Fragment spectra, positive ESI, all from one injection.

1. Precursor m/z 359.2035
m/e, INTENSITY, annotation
359.204, 100, precursor
341.210, 3, 
341.174, 3, 
341.138, 2, 
313.217, 2, 
313.179, 2, 
313.144, 2, 
299.164, 2, 
207.099, 12, 
177.089, 40, C7H9N6+
135.081, 2, C9H11O+
107.086, 2, C8H11+
Result: Ion formula C14H27N6O5+; adduct and structure open. A better scan would help confirm this. Observed at 15.8 min.
Structure candidates for C14H28N6O6 [M+H-H2O]+, most likely first: COCN(CO)c1nc(N(COC)COC)nc(N(COC)COC)n1 (30%); none of these (70%)

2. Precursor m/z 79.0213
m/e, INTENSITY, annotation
79.021, 100, precursor
63.998, 62, 
62.019, 5, 
61.011, 22, C2H5S+ loss of H2O
Result: C2H6OS, seen as [M+H]+; assigned to Dimethyl sulfoxide, C[S+](C)[O-]. Observed at 16.2 min.
Structure candidates for C2H6OS [M+H]+, most likely first: Dimethyl sulfoxide, C[S+](C)[O-] (90%); none of these (10%)

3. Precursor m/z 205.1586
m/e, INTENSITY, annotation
205.159, 100, precursor
187.148, 13, C14H19+ loss of H2O
187.112, 13, 
163.112, 8, C11H15O+ loss of C3H6
163.076, 41, 
159.117, 35, C12H15+ loss of C2H6O
149.096, 7, C10H13O+ loss of C4H8
147.117, 8, C11H15+ loss of C3H6O
145.101, 17, C11H13+ loss of C3H8O
135.081, 7, C9H11O+ loss of C5H10
131.086, 7, C10H11+ loss of C4H10O
121.101, 7, C9H13+ loss of C5H8O
119.086, 7, C9H11+ loss of C5H10O
107.049, 6, C7H7O+ loss of C7H14
Result: Ion formula C14H21O+; adduct and structure open. Observed at 16.3 min.

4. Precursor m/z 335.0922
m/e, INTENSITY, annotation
335.093, 29, precursor
317.173, 22, 
317.082, 16, C15H18NaO4S+ loss of H2O
299.164, 8, 
289.180, 18, 
271.170, 13, 
257.154, 24, 
249.056, 100, C11H14NaO3S+ loss of C4H6O2
235.040, 28, C10H12NaO3S+
207.009, 59, C8H8NaO3S+
192.993, 25, C7H6NaO3S+
109.101, 10, C8H13+
107.086, 8, C8H11+
95.086, 11, C7H11+
Result: Tentative composition C15H20NaO5S+. This ion alone may not settle the call. Observed at 16.2 min.

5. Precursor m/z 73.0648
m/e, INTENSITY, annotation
73.065, 52, precursor
55.055, 100, C4H7+ loss of H2O
Result: C4H9O+; most likely C4H8O as [M+H]+. No structure assigned. Class: Organooxygen compounds. Observed at 16.1 min.
Structure candidates for C4H8O [M+H]+, most likely first: Butanone, CCC(C)=O (47%); 2-methylpropanal, CC(C)C=O (11%); none of these (42%)

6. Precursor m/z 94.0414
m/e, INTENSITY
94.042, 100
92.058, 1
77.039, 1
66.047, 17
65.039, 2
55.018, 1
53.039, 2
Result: Mass differences fit CO to 66.047. By mass alone: 65.039 C5H5+, 53.039 C4H5+. Observed at 16.2 min.

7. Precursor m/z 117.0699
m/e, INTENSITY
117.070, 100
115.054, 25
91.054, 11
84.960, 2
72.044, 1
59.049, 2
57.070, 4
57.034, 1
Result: Ion formula C9H9+; adduct and structure open. Observed at 15.8 min.

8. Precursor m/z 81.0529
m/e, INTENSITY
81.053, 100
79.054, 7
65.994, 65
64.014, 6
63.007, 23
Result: Tentative composition C5H6N+. What was isolated is the M+1 isotope of that ion. Observed at 15.9 min.

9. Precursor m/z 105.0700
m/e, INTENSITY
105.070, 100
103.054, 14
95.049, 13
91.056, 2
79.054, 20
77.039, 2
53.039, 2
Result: Ion formula C8H9+; adduct and structure open. Observed at 16.3 min.

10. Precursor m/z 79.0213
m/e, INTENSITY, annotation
79.021, 100, precursor
63.998, 64, 
62.019, 5, 
61.011, 21, C2H5S+ loss of H2O
Result: C2H6OS, seen as [M+H]+; assigned to Dimethyl sulfoxide, C[S+](C)[O-]. Observed at 15.8 min.
Structure candidates for C2H6OS [M+H]+, most likely first: Dimethyl sulfoxide, C[S+](C)[O-] (90%); none of these (10%)

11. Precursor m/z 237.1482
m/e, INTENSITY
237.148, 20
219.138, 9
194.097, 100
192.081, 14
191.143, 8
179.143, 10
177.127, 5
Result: Ion formula C14H21O3+; adduct and structure open. A better scan would help confirm this. Some main peaks are unassigned, so the spectrum may be mixed. Observed at 15.9 min.

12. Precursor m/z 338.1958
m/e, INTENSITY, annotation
303.159, 59, C18H23O4+ loss of H2O + NH3
275.164, 10, C17H23O3+ loss of CH5NO2
257.154, 100, C17H21O2+ loss of CH7NO3
Result: C18H28NO5+; most likely C18H24O5 as [M+NH4]+. No structure assigned. Observed at 15.7 min.
Structure candidates for C18H24O5 [M+NH4]+, most likely first: Zearalanone, CC1CCCC(=O)CCCCCc2cc(O)cc(O)c2C(=O)O1 (16%); none of these (84%)

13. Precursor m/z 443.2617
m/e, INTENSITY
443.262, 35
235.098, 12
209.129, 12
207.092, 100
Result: No confident match or formula. Observed at 16.1 min.

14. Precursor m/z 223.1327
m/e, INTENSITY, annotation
223.133, 100, precursor
205.159, 67, 
205.123, 35, C13H17O2+ loss of H2O
177.128, 32, C12H17O+ loss of CH2O2
163.112, 35, C11H15O+ loss of C2H4O2
159.117, 16, C12H15+ loss of CH2O2 + H2O
149.133, 16, C11H17+ loss of C2H2O3
149.096, 15, C10H13O+ loss of C3H6O2
145.101, 15, C11H13+ loss of C2H6O3
135.117, 15, C10H15+ loss of C3H4O3
121.101, 22, C9H13+
109.101, 14, C8H13+
107.086, 16, C8H11+
95.086, 15, C7H11+
Result: Ion formula C13H19O3+; adduct and structure open. Observed at 15.8 min.

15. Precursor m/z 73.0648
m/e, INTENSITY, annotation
73.065, 51, precursor
55.055, 100, C4H7+ loss of H2O
Result: C4H9O+; most likely C4H8O as [M+H]+. No structure assigned. Class: Organooxygen compounds. Observed at 15.9 min.
Structure candidates for C4H8O [M+H]+, most likely first: Butanone, CCC(C)=O (47%); 2-methylpropanal, CC(C)C=O (11%); none of these (42%)

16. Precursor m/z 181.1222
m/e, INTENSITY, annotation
181.123, 100, precursor
166.078, 8, 
163.112, 22, C11H15O+ loss of H2O
163.039, 18, 
149.024, 34, 
145.101, 7, C11H13+ loss of 2 H2O
139.076, 6, C8H11O2+ loss of C3H6
135.117, 15, C10H15+ loss of CH2O2
135.081, 7, C9H11O+ loss of C2H6O
123.081, 5, C8H11O+ loss of C3H6O
121.101, 25, C9H13+ loss of C2H4O2
107.086, 9, C8H11+ loss of C3H6O2
95.086, 5, C7H11+ loss of C4H6O2
93.070, 7, C7H9+ loss of C4H8O2
Result: Ion formula C11H17O2+; adduct and structure open. Observed at 15.9 min.

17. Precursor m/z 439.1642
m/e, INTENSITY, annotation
375.137, 12, 
360.127, 7, 
346.098, 5, 
339.161, 15, C22H19N4+
322.134, 5, 
258.103, 7, C17H12N3+
235.098, 25, C14H11N4+
207.092, 100, C14H11N2+
192.081, 16, C14H10N+
180.081, 4, C13H10N+
178.078, 4, 
169.053, 11, C8H10ClN2+
Result: Tentatively CC(O)CCc1nc(Cl)c(CO)n1Cc1ccc(-c2ccccc2-c2nn[nH]n2)cc1 or a related isomer (C22H23ClN6O2, [M+H]+). Observed at 15.8 min.
Structure candidates for C22H23ClN6O2 [M+H]+, most likely first: CC(O)CCc1nc(Cl)c(CO)n1Cc1ccc(-c2ccccc2-c2nn[nH]n2)cc1 (23%); CCCC(O)c1nc(Cl)c(CO)n1Cc1ccc(-c2ccccc2-c2nn[nH]n2)cc1 (6%); none of these (71%)

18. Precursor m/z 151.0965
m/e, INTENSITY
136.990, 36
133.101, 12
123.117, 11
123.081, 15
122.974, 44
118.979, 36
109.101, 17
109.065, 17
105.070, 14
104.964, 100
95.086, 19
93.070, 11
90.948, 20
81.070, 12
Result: C6H15O4+; most likely C6H14O4 as [M+H]+. No structure assigned. Some main peaks are unassigned, so the spectrum may be mixed. Observed at 15.9 min.

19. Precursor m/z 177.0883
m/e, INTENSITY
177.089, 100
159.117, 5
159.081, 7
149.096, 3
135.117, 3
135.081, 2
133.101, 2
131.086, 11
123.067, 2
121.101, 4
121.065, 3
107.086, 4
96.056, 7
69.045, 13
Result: Tentative composition C7H9N6+. The call may need more than this one scan. Observed at 15.8 min.

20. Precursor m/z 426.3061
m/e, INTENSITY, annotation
161.117, 17, C8H17O3+
117.091, 5, C6H13O2+
115.076, 26, C6H11O2+
103.076, 100, C5H11O2+
101.060, 11, C5H9O2+
97.065, 5, C6H9O+
59.049, 89, C3H7O+
57.034, 4, C3H5O+
Result: C20H44NO8+; most likely C20H40O8 as [M+NH4]+. No structure assigned. Observed at 15.8 min.

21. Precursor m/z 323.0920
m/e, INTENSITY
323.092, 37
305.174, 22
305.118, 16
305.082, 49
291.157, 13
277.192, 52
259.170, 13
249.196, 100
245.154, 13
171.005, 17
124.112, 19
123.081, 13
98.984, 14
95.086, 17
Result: Mass differences fit H2O to 305.082. By mass alone: 124.112 C8H14N+, 123.081 C8H11O+, 95.086 C7H11+. Observed at 15.7 min.

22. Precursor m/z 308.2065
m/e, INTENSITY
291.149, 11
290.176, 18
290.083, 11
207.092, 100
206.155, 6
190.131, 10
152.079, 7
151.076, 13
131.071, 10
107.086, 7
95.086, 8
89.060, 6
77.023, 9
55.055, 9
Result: By mass alone: 131.071 C6H11O3+, 107.086 C8H11+, 95.086 C7H11+, 89.060 C4H9O2+, 77.023 C2H5O3+, 55.055 C4H7+. Observed at 16.0 min.

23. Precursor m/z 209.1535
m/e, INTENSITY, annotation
209.154, 58, precursor
191.143, 31, C13H19O+ loss of H2O
177.089, 100, 
173.133, 13, C13H17+ loss of 2 H2O
163.112, 14, C11H15O+ loss of C2H6O
151.112, 25, C10H15O+ loss of C3H6O
149.133, 23, C11H17+ loss of C2H4O2
149.096, 17, C10H13O+ loss of C3H8O
135.117, 12, C10H15+ loss of C3H6O2
123.080, 12, C8H11O+ loss of C5H10O
121.101, 17, C9H13+ loss of C4H8O2
109.101, 12, C8H13+
107.086, 15, C8H11+
95.086, 13, C7H11+
Result: C13H21O2+; most likely C13H20O2 as [M+H]+. No structure assigned. Observed at 15.8 min.
Structure candidates for C13H20O2 [M+H]+, most likely first: CC(=O)C=CC12OC1(C)CCCC2(C)C (6%); hydroxy-beta-ionone, CC(=O)C=CC1=C(C)CC(O)CC1(C)C (4%); none of these (90%)

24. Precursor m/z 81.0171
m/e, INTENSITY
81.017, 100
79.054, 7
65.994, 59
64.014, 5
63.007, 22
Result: Mass differences fit H2O to 63.007. Observed at 15.8 min.

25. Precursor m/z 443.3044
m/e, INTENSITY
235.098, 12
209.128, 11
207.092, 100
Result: Tentative composition C20H44NO9+. What was isolated is the M+1 isotope of that ion. Observed at 16.2 min.

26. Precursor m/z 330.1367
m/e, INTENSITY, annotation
330.136, 12, precursor
312.159, 15, 
312.125, 7, 
312.071, 8, 
298.111, 100, C14H20NO4S+ loss of CH4O
285.134, 9, 
256.004, 25, 
227.074, 42, C11H15O3S+
213.058, 7, C10H13O3S+
202.123, 7, C13H16NO+
185.027, 39, C8H9O3S+
158.976, 10, 
96.045, 8, C5H6NO+
91.054, 13, C7H7+ benzyl/tropylium
Result: Likely Metolachlor ESA, CCc1cccc(C)c1N(C(=O)CS(=O)(=O)O)C(C)COC (C15H23NO5S, [M+H]+). Observed at 16.2 min.
Structure candidates for C15H23NO5S [M+H]+, most likely first: Metolachlor ESA, CCc1cccc(C)c1N(C(=O)CS(=O)(=O)O)C(C)COC (75%); none of these (25%)

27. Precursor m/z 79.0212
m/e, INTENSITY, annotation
79.021, 100, precursor
63.998, 65, 
62.019, 5, 
61.011, 22, C2H5S+ loss of H2O
Result: C2H6OS, seen as [M+H]+; assigned to Dimethyl sulfoxide, C[S+](C)[O-]. Observed at 16.0 min.
Structure candidates for C2H6OS [M+H]+, most likely first: Dimethyl sulfoxide, C[S+](C)[O-] (90%); none of these (10%)

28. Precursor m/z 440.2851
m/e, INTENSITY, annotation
340.164, 6, 
236.102, 5, 
208.095, 23, 
207.092, 15, 
131.070, 17, C6H11O3+
117.055, 100, C5H9O3+
115.076, 22, C6H11O2+
103.076, 5, C5H11O2+
59.049, 62, C3H7O+
Result: C20H42NO9+; most likely C20H38O9 as [M+NH4]+. No structure assigned. Observed at 15.8 min.

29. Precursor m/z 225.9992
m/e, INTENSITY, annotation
225.999, 47, precursor
207.989, 100, C9H6NOS2+ loss of H2O
198.004, 4, C8H8NOS2+ loss of CO
180.138, 6, 
179.994, 80, C8H6NS2+ loss of CH2O2
Result: Likely 2-(1,3-benzothiazol-2-ylsulfanyl)acetic acid, O=C(O)CSc1nc2ccccc2s1 (C9H7NO2S2, [M+H]+). Class: Benzothiazoles. Observed at 16.1 min.
Structure candidates for C9H7NO2S2 [M+H]+, most likely first: 2-(1,3-benzothiazol-2-ylsulfanyl)acetic acid, O=C(O)CSc1nc2ccccc2s1 (79%); none of these (21%)

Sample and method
MS platform: Q Exactive HF
Preparation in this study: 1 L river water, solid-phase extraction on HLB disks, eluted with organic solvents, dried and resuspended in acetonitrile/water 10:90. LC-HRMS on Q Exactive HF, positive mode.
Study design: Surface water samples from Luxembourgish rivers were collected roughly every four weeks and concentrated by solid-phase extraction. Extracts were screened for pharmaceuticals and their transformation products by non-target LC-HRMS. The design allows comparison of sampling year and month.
Setting: river, Luxembourg monitoring
Method: LC-HRMS Q Exactive HF, positive mode
Material: river surface water
Extract: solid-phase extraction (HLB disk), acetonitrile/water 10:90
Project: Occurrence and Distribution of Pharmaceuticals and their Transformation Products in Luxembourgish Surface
